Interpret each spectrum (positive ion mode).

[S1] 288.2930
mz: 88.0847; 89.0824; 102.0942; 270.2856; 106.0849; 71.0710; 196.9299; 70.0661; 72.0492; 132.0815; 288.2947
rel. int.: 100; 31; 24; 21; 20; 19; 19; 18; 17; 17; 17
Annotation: Fragments with one fitting formula: 70.0661 C4H8N+. It comes off at 375 s.

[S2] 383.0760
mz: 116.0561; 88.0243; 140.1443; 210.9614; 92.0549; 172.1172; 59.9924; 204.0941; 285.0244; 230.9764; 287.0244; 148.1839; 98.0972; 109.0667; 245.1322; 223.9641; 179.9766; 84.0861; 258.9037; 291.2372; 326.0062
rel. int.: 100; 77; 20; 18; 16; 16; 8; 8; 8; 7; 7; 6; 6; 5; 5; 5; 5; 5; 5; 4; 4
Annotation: Fragments with one fitting formula: 140.1443 C9H18N+, 98.0972 C6H12N+. It comes off at 477 s.

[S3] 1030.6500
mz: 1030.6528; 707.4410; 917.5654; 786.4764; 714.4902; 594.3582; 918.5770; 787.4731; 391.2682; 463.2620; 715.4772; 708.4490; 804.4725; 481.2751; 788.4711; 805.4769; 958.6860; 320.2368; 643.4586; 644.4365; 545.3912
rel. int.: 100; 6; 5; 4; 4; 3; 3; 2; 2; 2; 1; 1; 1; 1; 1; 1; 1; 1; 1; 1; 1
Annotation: Tentatively Surfactin A, CC(C)CCCCCCCC1CC(=O)NC(CCC(=O)O)C(=O)NC(CC(C)C)C(=O)NC(CC(C)C)C(=O)NC(C(C)C)C(=O)NC(CC(=O)O)C(=O)NC(CC(C)C)C(=O)NC(CC(C)C)C(=O)O1 or a related isomer (C51H89N7O13, [M+Na]+). Another ion of the same compound would help confirm this. It comes off at 570 s.

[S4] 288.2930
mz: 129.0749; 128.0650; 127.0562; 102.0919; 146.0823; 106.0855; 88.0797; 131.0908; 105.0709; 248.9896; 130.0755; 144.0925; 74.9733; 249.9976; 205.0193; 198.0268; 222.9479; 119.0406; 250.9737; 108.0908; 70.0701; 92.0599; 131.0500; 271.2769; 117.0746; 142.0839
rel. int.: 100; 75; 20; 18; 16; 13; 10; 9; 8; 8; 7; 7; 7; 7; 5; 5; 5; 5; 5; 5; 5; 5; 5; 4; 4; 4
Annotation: Unknown. It comes off at 603 s.

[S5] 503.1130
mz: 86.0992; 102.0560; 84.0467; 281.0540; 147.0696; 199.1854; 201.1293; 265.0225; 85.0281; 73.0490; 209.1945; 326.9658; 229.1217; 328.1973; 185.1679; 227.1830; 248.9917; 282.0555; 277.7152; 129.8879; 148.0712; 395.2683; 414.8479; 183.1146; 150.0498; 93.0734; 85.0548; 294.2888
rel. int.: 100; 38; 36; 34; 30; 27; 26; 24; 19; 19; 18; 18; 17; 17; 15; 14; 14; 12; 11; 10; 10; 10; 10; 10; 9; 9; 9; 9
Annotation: Fragments with one fitting formula: 102.0560 C4H8NO2+. It comes off at 637 s.

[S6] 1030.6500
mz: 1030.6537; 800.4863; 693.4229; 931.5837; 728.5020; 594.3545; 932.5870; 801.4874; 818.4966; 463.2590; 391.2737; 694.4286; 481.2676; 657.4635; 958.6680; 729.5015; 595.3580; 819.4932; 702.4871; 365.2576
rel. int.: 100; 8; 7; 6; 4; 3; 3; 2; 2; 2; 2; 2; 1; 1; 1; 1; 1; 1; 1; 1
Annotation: Likely formula C51H89N7O13 ([M+Na]+, ion C51H89N7NaO13+). It comes off at 640 s.
Ranked candidates for C51H89N7O13 [M+Na]+: 0.21 CC(C)CCCCCCCCC1CC(=O)NC(CCC(=O)O)C(=O)NC(CC(C)C)C(=O)NC(CC(C)C)C(=O)NC(C(C)C)C(=O)NC(CC(=O)O)C(=O)NC(CC(C)C)C(=O)NC(C(C)C)C(=O)O1; 0.05 CCC(C)CCCCCCCC1CC(=O)NC(CCC(=O)O)C(=O)NC(CC(C)C)C(=O)NC(CC(C)C)C(=O)NC(C(C)C)C(=O)NC(CC(=O)O)C(=O)NC(CC(C)C)C(=O)NC(C(C)C)C(=O)O1; 0.74 not listed

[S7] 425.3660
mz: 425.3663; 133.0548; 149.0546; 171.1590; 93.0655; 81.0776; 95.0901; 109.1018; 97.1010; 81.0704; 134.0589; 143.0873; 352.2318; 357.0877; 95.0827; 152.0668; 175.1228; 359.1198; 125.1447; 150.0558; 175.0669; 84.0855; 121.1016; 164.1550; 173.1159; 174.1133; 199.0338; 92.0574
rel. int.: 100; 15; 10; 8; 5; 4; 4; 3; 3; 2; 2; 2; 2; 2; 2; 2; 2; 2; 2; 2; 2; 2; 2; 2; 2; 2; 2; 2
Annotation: Fragments with one fitting formula: 121.1016 C9H13+, 109.1018 C8H13+, 81.0704 C6H9+. It comes off at 826 s.

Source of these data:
Species: Bacillus velezensis and Gaeumannomyces graminis
Acquired on: Xevo G2 Q-Tof
Preparation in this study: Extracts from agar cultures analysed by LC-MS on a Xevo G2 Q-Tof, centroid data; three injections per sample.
Treatment: co-culture with G. graminis
Setting: co-culture zone, B. velezensis side
Dataset: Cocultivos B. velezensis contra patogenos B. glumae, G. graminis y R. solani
